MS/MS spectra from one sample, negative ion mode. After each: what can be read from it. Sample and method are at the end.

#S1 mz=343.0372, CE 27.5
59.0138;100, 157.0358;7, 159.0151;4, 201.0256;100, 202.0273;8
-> Low-mass fragments fit 59.0138 C2H3O2-. Candidate ion formulas, none certain: C14H10F3N2O3S- 0.37.

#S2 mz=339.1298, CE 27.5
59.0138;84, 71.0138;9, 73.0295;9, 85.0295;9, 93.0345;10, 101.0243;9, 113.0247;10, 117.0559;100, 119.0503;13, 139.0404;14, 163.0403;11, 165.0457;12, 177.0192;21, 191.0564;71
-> Best ion formula, uncertain: C13H23O10-.
Fragment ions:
  59.0138 C2H3O2-
  71.0138 C3H3O2-
  73.0295 C3H5O2-
  85.0295 C4H5O2-
  93.0345 C6H5O-
  101.0243 C4H5O3-
  113.0247 C5H5O3-
  117.0559 C5H9O3-
  119.0503 C8H7O-
  139.0404 C7H7O3-
  163.0403 C9H7O3-
  177.0192 C9H5O4-
  191.0564 C7H11O6-

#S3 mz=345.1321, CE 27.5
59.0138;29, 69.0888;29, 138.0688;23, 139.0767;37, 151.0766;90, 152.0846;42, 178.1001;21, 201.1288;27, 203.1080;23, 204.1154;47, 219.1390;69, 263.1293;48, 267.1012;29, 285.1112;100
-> Mass differences fit C2H4O2 to 285.1112. Low-mass fragments fit 139.0767 C8H11O2-, 59.0138 C2H3O2-. Candidate ion formulas, none certain: C17H20F3O4- 0.32.

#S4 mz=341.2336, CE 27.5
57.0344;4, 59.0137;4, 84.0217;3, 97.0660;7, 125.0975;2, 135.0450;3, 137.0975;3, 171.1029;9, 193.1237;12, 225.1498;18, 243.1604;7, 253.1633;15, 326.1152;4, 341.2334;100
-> A weak lead: FA 18:2;O3 methyl ester, C19H34O5, [M-H]-.
Fragment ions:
  57.0344 C3H5O-
  59.0137 C2H3O2-
  97.0660 C6H9O-
  125.0975 C8H13O-
  135.0450 C8H7O2-
  137.0975 C9H13O-
  171.1029 C9H15O3-
  193.1237 C12H17O2-
  225.1498 C13H21O3-
  243.1604 C13H23O4- (loss of C6H10O)
  341.2334 precursor

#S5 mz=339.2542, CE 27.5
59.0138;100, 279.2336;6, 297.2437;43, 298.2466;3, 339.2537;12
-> Tentatively 8-acetyloxyoctadec-9-enoic acid, CCCCCCCCC=CC(CCCCCCC(=O)O)OC(C)=O or a related isomer (C20H36O4, [M-H]-).
Structure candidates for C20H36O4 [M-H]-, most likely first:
  8-acetyloxyoctadec-9-enoic acid, CCCCCCCCC=CC(CCCCCCC(=O)O)OC(C)=O 18%
  12-acetyloxyoctadec-9-enoic acid, CCCCCCC(CC=CCCCCCCCC(=O)O)OC(C)=O 14%
  10-acetyloxyoctadec-8-enoic acid, CCCCCCCCC(C=CCCCCCCC(=O)O)OC(C)=O 9%
  9-acetyloxyoctadec-12-enoic acid, CCCCCC=CCCC(CCCCCCCC(=O)O)OC(C)=O 6%
  2-acetyloxyoctadec-9-enoic acid, CCCCCCCCC=CCCCCCCC(OC(C)=O)C(=O)O 6%
  something else 47%
Fragment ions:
  59.0138 C2H3O2-
  279.2336 C18H31O2- (loss of C2H4O2)
  297.2437 C18H33O3- (loss of C2H2O)
  339.2537 precursor

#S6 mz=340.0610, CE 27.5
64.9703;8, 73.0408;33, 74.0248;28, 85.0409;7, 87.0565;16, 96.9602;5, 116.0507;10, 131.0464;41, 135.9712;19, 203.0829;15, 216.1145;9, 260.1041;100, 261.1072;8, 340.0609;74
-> Mass differences fit SO3 to 260.1041. Candidate ion formulas, none certain: C13H14N3O6S- 0.86. If right, neutral C13H15N3O6S, [M-H]-. If C13H14N3O6S-: assigned ions: 260.1041 C13H14N3O3-, 216.1145 C12H14N3O-, 203.0829 C11H11N2O2-, 135.9712 C2H2NO4S-, 131.0464 C4H7N2O3-, 116.0507 C8H6N-, 96.9602 HO4S-, 87.0565 C3H7N2O-, 85.0409 C3H5N2O-, 74.0248 C2H4NO2-, 73.0408 C2H5N2O-, 64.9703 HO2S-.

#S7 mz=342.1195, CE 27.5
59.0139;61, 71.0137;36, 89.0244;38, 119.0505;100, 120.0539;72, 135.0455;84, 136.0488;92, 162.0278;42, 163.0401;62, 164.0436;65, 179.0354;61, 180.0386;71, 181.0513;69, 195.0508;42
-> Best ion formula, uncertain: C15H20NO8-.
Fragment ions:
  59.0139 C2H3O2-
  71.0137 C3H3O2-
  89.0244 C3H5O3-
  119.0505 C8H7O-
  135.0455 C8H7O2-
  163.0401 C9H7O3-
  179.0354 C9H7O4-
  181.0513 C9H9O4-
  195.0508 C6H11O7-

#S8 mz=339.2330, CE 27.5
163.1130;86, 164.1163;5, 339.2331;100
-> [M-H]- of C23H32O2, probably 2,2`-Methylenebis(6-tert-butyl-p-cresol), Cc1cc(Cc2cc(C)cc(C(C)(C)C)c2O)c(O)c(C(C)(C)C)c1.
Structure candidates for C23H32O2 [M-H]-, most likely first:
  2,2`-Methylenebis(6-tert-butyl-p-cresol), Cc1cc(Cc2cc(C)cc(C(C)(C)C)c2O)c(O)c(C(C)(C)C)c1 88%
  something else 12%
Fragment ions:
  163.1130 C11H15O-
  339.2331 precursor

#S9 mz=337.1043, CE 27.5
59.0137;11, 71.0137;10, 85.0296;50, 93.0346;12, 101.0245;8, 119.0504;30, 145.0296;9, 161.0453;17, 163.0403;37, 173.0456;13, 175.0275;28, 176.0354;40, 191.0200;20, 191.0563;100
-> Best ion formula, uncertain: C15H17N2O7-.
Fragment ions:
  59.0137 C2H3O2-
  71.0137 C3H3O2-
  85.0296 C4H5O2-
  93.0346 C6H5O-
  101.0245 C4H5O3-
  119.0504 C8H7O-
  145.0296 C9H5O2-
  161.0453 C6H9O5-
  163.0403 C9H7O3-
  173.0456 C7H9O5-
  175.0275 C9H5NO3-•
  176.0354 C9H6NO3-
  191.0200 C6H7O7-
  191.0563 C7H11O6-

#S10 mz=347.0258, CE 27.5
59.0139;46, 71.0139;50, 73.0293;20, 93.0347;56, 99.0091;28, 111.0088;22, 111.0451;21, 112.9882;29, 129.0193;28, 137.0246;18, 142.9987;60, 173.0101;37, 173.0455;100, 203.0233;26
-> Low-mass fragments fit 142.9987 C5H3O5-, 129.0193 C5H5O4-, 111.0451 C6H7O2-, 111.0088 C5H3O3-, 99.0091 C4H3O3-, 93.0347 C6H5O-, 73.0293 C3H5O2-, 71.0139 C3H3O2-, 59.0139 C2H3O2-.

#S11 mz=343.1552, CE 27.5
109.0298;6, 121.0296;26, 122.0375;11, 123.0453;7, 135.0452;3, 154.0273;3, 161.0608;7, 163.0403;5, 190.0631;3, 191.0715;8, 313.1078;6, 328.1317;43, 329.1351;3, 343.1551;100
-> Tentatively 3,4-Divanillyltetrahydrofuran, COc1cc(CC2COCC2Cc2ccc(O)c(OC)c2)ccc1O or a related isomer (C20H24O5, [M-H]-).
Structure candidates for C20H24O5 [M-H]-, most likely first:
  3,4-Divanillyltetrahydrofuran, COc1cc(CC2COCC2Cc2ccc(O)c(OC)c2)ccc1O 33%
  COc1ccc(CC2COCC2Cc2ccc(O)c(O)c2)cc1OC 3%
  something else 64%
Fragment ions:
  109.0298 C6H5O2-
  121.0296 C7H5O2-
  122.0375 C7H6O2-•
  123.0453 C7H7O2-
  135.0452 C8H7O2-
  161.0608 C10H9O2-
  163.0403 C9H7O3-
  191.0715 C11H11O3-
  313.1078 C18H17O5- (loss of C2H6)
  328.1317 C19H20O5-•
  343.1551 precursor

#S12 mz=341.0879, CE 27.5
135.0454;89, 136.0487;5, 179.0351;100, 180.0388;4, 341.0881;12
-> Likely Caffeic acid 3-glucoside, O=C(O)C=Cc1ccc(O)c(OC2OC(CO)C(O)C(O)C2O)c1 or a close isomer (C15H18O9, [M-H]-).
Structure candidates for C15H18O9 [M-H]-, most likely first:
  Glucocaffeic acid, O=C(O)C=Cc1ccc(OC2OC(CO)C(O)C(O)C2O)c(O)c1 10%
  Caffeic acid hexoside, O=C(C=Cc1ccc(O)c(O)c1)OC1OC(CO)C(O)C(O)C1O 10%
  Caffeic acid 3-glucoside, O=C(O)C=Cc1ccc(O)c(OC2OC(CO)C(O)C(O)C2O)c1 6%
  something else 74%
Fragment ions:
  135.0454 C8H7O2-
  179.0351 C9H7O4-
  341.0881 precursor

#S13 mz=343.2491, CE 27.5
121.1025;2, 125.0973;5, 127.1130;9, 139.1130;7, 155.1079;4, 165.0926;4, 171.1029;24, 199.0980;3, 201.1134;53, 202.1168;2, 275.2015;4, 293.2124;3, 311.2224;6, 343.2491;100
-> Ion C19H35O5-, likely [M-H]- of C19H36O5; structure open.
Structure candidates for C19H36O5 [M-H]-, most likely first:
  CCCCCC=CC(OC)C(O)C(O)CCCCCCCC(=O)O (in silico) 6%
  something else 94%
Fragment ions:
  125.0973 C8H13O-
  127.1130 C8H15O-
  139.1130 C9H15O-
  155.1079 C9H15O2-
  165.0926 C10H13O2-
  171.1029 C9H15O3-
  199.0980 C10H15O4-
  201.1134 C10H17O4-
  275.2015 C18H27O2- (loss of CH8O3)
  293.2124 C18H29O3- (loss of CH6O2)
  311.2224 C18H31O4- (loss of CH4O)
  343.2491 precursor

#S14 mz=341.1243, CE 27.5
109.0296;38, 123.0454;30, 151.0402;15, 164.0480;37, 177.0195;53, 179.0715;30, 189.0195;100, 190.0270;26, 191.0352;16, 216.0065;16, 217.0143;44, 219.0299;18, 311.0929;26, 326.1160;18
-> Ion C16H21O8-, likely [M-H]- of C16H22O8; structure open.

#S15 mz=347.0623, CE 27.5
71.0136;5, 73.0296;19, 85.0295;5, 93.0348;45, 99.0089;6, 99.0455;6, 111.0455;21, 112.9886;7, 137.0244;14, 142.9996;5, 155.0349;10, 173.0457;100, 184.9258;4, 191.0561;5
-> Ion C13H15O11-, likely [M-H]- of C13H16O11; structure open.
Fragment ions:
  71.0136 C3H3O2-
  73.0296 C3H5O2-
  85.0295 C4H5O2-
  93.0348 C6H5O-
  99.0089 C4H3O3-
  99.0455 C5H7O2-
  111.0455 C6H7O2-
  112.9886 C4HO4-
  137.0244 C7H5O3-
  142.9996 C5H3O5-
  155.0349 C7H7O4-
  173.0457 C7H9O5-
  191.0561 C7H11O6-

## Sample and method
Organism listed for the study: Schisandra chinensis
Acquired on: Q Exactive
Data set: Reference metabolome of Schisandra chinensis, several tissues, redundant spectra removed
